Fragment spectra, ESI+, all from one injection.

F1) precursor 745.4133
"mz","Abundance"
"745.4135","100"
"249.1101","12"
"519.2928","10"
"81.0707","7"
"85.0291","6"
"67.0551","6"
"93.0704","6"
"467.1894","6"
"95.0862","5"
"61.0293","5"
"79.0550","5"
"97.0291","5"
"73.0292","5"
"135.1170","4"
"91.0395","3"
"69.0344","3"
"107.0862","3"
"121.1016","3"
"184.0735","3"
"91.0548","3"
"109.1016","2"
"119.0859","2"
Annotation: C39H62NaO12+; most likely C39H62O12 as [M+Na]+. No structure assigned. Estimated probability 0.78. CE 27.5.
Peaks: 745.4135 = C39H62NaO12+ precursor; 519.2928 = C27H44NaO8+; 467.1894 = C21H32NaO10+; 249.1101 = C12H18NaO4+; 184.0735 = C9H12O4+•; 135.1170 = C10H15+; 121.1016 = C9H13+; 119.0859 = C9H11+; 109.1016 = C8H13+; 107.0862 = C8H11+; 97.0291 = C5H5O2+; 95.0862 = C7H11+; 93.0704 = C7H9+; 91.0548 = C7H7+; 91.0395 = C3H7O3+; 85.0291 = C4H5O2+; 81.0707 = C6H9+; 79.0550 = C6H7+; 73.0292 = C3H5O2+; 69.0344 = C4H5O+; 67.0551 = C5H7+; 61.0293 = C2H5O2+

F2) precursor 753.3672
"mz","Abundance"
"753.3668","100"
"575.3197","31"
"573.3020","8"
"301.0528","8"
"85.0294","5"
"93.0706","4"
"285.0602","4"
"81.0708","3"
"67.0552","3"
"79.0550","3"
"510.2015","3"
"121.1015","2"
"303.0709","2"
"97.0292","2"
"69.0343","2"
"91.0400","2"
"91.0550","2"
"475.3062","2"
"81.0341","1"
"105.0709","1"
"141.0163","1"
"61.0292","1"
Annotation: Best ion formula, uncertain: C36H58NaO15+. Estimated probability 0.82. CE 27.5.
Peaks: 753.3668 = C36H58NaO15+ precursor; 575.3197 = C30H48NaO9+; 475.3062 = C28H43O6+; 303.0709 = C12H15O9+; 141.0163 = C4H6NaO4+; 121.1015 = C9H13+; 105.0709 = C8H9+; 97.0292 = C5H5O2+; 93.0706 = C7H9+; 91.0550 = C7H7+; 91.0400 = C3H7O3+; 85.0294 = C4H5O2+; 81.0708 = C6H9+; 81.0341 = C5H5O+; 79.0550 = C6H7+; 69.0343 = C4H5O+; 67.0552 = C5H7+; 61.0292 = C2H5O2+

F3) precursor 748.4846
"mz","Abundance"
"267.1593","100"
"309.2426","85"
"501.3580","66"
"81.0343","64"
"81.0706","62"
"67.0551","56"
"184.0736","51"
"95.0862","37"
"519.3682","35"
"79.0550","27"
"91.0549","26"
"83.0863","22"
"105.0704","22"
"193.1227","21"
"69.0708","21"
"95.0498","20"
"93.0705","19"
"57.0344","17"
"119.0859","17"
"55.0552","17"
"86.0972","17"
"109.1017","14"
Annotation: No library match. No formula scored well. By mass alone: 119.0859 C9H11+, 109.1017 C8H13+, 105.0704 C8H9+, 95.0862 C7H11+, 95.0498 C6H7O+, 93.0705 C7H9+, 91.0549 C7H7+, 86.0972 C5H12N+, 83.0863 C6H11+, 81.0706 C6H9+, 81.0343 C5H5O+, 79.0550 C6H7+. CE 27.5.

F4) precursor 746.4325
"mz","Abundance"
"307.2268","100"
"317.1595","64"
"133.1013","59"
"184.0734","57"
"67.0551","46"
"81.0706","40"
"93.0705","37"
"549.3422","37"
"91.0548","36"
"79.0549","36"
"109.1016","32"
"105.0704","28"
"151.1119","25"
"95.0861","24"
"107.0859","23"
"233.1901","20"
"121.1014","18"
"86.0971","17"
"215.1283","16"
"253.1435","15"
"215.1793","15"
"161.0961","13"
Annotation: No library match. Formula candidates: C37H64NO14+ (94% of fragment height). Under C37H64NO14+: assigned ions: 549.3422 C31H49O8+, 317.1595 C15H25O7+, 307.2268 C19H31O3+, 253.1435 C14H21O4+, 233.1901 C16H25O+, 215.1793 C16H23+, 215.1283 C11H19O4+, 161.0961 C11H13O+, 151.1119 C10H15O+, 133.1013 C10H13+, 121.1014 C9H13+, 109.1016 C8H13+, 107.0859 C8H11+, 105.0704 C8H9+, 95.0861 C7H11+, 93.0705 C7H9+, 91.0548 C7H7+, 81.0706 C6H9+, 79.0549 C6H7+, 67.0551 C5H7+. CE 27.5.

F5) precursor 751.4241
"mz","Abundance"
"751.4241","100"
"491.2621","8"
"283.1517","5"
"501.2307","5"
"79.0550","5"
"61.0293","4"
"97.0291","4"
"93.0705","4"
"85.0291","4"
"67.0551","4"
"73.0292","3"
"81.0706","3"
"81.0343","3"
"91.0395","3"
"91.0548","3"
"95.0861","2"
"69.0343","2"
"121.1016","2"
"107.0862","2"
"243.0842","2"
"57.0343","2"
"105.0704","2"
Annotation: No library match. Formula candidates: C38H64NaO13+ (80% of fragment height). By mass alone: 121.1016 C9H13+, 107.0862 C8H11+, 105.0704 C8H9+, 97.0291 C5H5O2+, 95.0861 C7H11+, 93.0705 C7H9+, 91.0548 C7H7+, 91.0395 C3H7O3+, 85.0291 C4H5O2+, 81.0706 C6H9+, 81.0343 C5H5O+, 79.0550 C6H7+, 69.0343 C4H5O+. CE 27.5.

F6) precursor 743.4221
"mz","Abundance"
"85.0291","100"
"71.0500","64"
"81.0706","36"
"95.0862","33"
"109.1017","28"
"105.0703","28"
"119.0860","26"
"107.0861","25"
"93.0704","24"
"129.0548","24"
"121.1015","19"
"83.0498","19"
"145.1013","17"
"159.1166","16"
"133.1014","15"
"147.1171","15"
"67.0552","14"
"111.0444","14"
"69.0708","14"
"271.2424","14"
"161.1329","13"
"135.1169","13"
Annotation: C38H63O14+; most likely C38H62O14 as [M+H]+. No structure assigned. Class: Prenol lipids. Estimated probability 0.79. CE 27.5.
Peaks: 271.2424 = C20H31+; 161.1329 = C12H17+; 159.1166 = C12H15+; 147.1171 = C11H15+; 145.1013 = C11H13+; 135.1169 = C10H15+; 133.1014 = C10H13+; 129.0548 = C6H9O3+; 121.1015 = C9H13+; 119.0860 = C9H11+; 111.0444 = C6H7O2+; 109.1017 = C8H13+; 107.0861 = C8H11+; 105.0703 = C8H9+; 95.0862 = C7H11+; 93.0704 = C7H9+; 85.0291 = C4H5O2+; 83.0498 = C5H7O+; 81.0706 = C6H9+; 71.0500 = C4H7O+; 69.0708 = C5H9+; 67.0552 = C5H7+

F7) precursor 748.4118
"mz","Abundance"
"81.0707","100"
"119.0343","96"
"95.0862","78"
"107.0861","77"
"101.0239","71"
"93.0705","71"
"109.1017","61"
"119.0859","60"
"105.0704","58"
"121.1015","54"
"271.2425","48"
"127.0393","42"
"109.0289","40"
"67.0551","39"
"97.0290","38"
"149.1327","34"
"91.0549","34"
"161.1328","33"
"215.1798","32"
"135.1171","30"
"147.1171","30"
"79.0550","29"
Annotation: Best ion formula, uncertain: C36H62NO15+. Estimated probability 0.80. CE 27.5.
Peaks: 271.2425 = C20H31+; 215.1798 = C16H23+; 161.1328 = C12H17+; 149.1327 = C11H17+; 147.1171 = C11H15+; 135.1171 = C10H15+; 127.0393 = C6H7O3+; 121.1015 = C9H13+; 119.0859 = C9H11+; 119.0343 = C4H7O4+; 109.1017 = C8H13+; 109.0289 = C6H5O2+; 107.0861 = C8H11+; 105.0704 = C8H9+; 101.0239 = C4H5O3+; 97.0290 = C5H5O2+; 95.0862 = C7H11+; 93.0705 = C7H9+; 91.0549 = C7H7+; 81.0707 = C6H9+; 79.0550 = C6H7+; 67.0551 = C5H7+

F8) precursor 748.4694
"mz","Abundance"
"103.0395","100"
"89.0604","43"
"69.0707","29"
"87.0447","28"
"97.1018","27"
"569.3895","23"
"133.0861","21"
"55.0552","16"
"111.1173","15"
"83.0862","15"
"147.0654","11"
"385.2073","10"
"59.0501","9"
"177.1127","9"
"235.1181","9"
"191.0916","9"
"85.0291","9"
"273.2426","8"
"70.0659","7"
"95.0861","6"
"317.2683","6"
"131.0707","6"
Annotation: Best ion formula, uncertain: C34H70NO16+. Estimated probability 0.57. CE 27.5.
Peaks: 569.3895 = C28H57O11+; 385.2073 = C16H33O10+; 273.2426 = C16H33O3+; 235.1181 = C10H19O6+; 191.0916 = C8H15O5+; 177.1127 = C8H17O4+; 147.0654 = C6H11O4+; 133.0861 = C6H13O3+; 131.0707 = C6H11O3+; 111.1173 = C8H15+; 103.0395 = C4H7O3+; 97.1018 = C7H13+; 95.0861 = C7H11+; 89.0604 = C4H9O2+; 87.0447 = C4H7O2+; 85.0291 = C4H5O2+; 83.0862 = C6H11+; 70.0659 = C4H8N+; 69.0707 = C5H9+; 59.0501 = C3H7O+; 55.0552 = C4H7+

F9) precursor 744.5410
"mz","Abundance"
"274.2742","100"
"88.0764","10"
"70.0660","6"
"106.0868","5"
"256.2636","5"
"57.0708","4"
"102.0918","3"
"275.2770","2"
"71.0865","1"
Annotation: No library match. Formula candidates: C44H74NO8+ (73% of fragment height). Top candidate: [M+H]+ of C44H73NO8. Under C44H74NO8+: main product ions: 274.2742 C16H36NO2+, 256.2636 C16H34NO+, 106.0868 C4H12NO2+, 88.0764 C4H10NO+, 70.0660 C4H8N+, 57.0708 C4H9+. CE 27.5.

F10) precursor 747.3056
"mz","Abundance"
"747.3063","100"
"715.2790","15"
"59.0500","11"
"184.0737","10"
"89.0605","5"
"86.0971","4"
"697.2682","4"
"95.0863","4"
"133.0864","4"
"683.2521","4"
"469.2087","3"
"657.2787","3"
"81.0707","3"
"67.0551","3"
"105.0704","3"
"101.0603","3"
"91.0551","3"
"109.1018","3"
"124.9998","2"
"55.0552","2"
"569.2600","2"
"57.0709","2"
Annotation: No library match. No formula scored well. By mass alone: 133.0864 C6H13O3+, 109.1018 C8H13+, 105.0704 C8H9+, 101.0603 C5H9O2+, 95.0863 C7H11+, 91.0551 C7H7+, 89.0605 C4H9O2+, 86.0971 C5H12N+, 81.0707 C6H9+. CE 27.5.

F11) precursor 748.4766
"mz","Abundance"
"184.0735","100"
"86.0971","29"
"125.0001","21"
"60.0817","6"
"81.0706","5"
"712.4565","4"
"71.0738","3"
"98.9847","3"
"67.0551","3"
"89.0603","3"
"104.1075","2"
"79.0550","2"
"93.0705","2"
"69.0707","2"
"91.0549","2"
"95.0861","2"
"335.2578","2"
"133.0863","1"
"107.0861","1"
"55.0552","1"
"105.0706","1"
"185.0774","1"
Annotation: Tentatively the lipid PC 30:3;O3 (C38H70NO11P, [M+H]+). Estimated probability 0.60. CE 27.5.
Peaks: 712.4565 = C38H67NO9P+ (2 H2O lost); 184.0735 = C5H15NO4P+; 125.0001 = C2H6O4P+; 86.0971 = C5H12N+; 81.0706 = C6H9+; 60.0817 = C3H10N+

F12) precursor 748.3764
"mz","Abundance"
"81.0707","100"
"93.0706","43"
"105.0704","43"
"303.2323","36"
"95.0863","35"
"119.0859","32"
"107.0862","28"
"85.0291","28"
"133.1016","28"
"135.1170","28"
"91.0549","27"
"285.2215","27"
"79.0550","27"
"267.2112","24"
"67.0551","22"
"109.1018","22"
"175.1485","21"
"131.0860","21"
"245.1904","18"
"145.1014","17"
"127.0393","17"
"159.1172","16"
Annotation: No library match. Formula candidates: C35H58NO16+ (96% of fragment height). By mass alone: 159.1172 C12H15+, 145.1014 C11H13+, 135.1170 C10H15+, 133.1016 C10H13+, 131.0860 C10H11+, 127.0393 C6H7O3+, 119.0859 C9H11+, 109.1018 C8H13+, 107.0862 C8H11+, 105.0704 C8H9+, 95.0863 C7H11+, 93.0706 C7H9+, 91.0549 C7H7+, 85.0291 C4H5O2+, 81.0707 C6H9+, 79.0550 C6H7+. CE 27.5.

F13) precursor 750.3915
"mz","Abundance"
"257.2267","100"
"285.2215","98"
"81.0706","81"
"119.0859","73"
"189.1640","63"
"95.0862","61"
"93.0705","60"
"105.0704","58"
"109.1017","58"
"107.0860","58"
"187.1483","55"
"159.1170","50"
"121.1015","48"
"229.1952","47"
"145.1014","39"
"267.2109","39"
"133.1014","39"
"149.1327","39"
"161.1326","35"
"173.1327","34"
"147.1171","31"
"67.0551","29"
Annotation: Best ion formula, uncertain: C35H60NO16+. Estimated probability 0.63. CE 27.5.
Peaks: 285.2215 = C20H29O+; 267.2109 = C20H27+; 257.2267 = C19H29+; 229.1952 = C17H25+; 189.1640 = C14H21+; 187.1483 = C14H19+; 173.1327 = C13H17+; 161.1326 = C12H17+; 159.1170 = C12H15+; 149.1327 = C11H17+; 147.1171 = C11H15+; 145.1014 = C11H13+; 133.1014 = C10H13+; 121.1015 = C9H13+; 119.0859 = C9H11+; 109.1017 = C8H13+; 107.0860 = C8H11+; 105.0704 = C8H9+; 95.0862 = C7H11+; 93.0705 = C7H9+; 81.0706 = C6H9+; 67.0551 = C5H7+

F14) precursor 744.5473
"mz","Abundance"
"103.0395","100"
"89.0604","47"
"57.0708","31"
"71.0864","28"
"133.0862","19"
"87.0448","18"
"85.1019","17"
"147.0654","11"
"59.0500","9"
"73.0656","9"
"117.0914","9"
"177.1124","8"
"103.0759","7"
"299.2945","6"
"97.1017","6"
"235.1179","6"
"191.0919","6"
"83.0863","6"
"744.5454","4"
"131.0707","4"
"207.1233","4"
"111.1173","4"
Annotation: Tentatively CCCCCCCCCCCCCCCOCCOCCOCCOCCOCCOCCOCCOCCOCCOCCOCC(=O)O or a related isomer (C37H74O13, [M+NH4]+). Estimated probability 0.57. CE 27.5.
Peaks: 744.5454 = C37H78NO13+ precursor; 299.2945 = C19H39O2+; 235.1179 = C10H19O6+; 191.0919 = C8H15O5+; 177.1124 = C8H17O4+; 147.0654 = C6H11O4+; 133.0862 = C6H13O3+; 117.0914 = C6H13O2+; 103.0759 = C5H11O2+; 103.0395 = C4H7O3+; 97.1017 = C7H13+; 89.0604 = C4H9O2+; 87.0448 = C4H7O2+; 85.1019 = C6H13+; 83.0863 = C6H11+; 73.0656 = C4H9O+; 71.0864 = C5H11+; 59.0500 = C3H7O+; 57.0708 = C4H9+
Chance of each structure for C37H74O13 [M+NH4]+: CCCCCCCCCCCCCCCOCCOCCOCCOCCOCCOCCOCCOCCOCCOCCOCC(=O)O (0.57); other (0.43)

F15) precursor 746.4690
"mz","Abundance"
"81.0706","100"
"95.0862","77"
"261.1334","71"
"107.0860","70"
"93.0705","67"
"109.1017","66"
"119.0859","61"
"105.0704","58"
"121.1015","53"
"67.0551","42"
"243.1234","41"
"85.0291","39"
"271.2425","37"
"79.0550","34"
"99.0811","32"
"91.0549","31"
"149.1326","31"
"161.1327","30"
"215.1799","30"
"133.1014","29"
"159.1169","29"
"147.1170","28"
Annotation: Best ion formula, uncertain: C38H68NO13+. Estimated probability 0.88. CE 27.5.
Peaks: 271.2425 = C20H31+; 261.1334 = C12H21O6+; 243.1234 = C12H19O5+; 215.1799 = C16H23+; 161.1327 = C12H17+; 159.1169 = C12H15+; 149.1326 = C11H17+; 147.1170 = C11H15+; 133.1014 = C10H13+; 121.1015 = C9H13+; 119.0859 = C9H11+; 109.1017 = C8H13+; 107.0860 = C8H11+; 105.0704 = C8H9+; 99.0811 = C6H11O+; 95.0862 = C7H11+; 93.0705 = C7H9+; 91.0549 = C7H7+; 85.0291 = C4H5O2+; 81.0706 = C6H9+; 79.0550 = C6H7+; 67.0551 = C5H7+

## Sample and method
Organism listed for the study: Lycium chinense
Acquired on: Q Exactive
Study: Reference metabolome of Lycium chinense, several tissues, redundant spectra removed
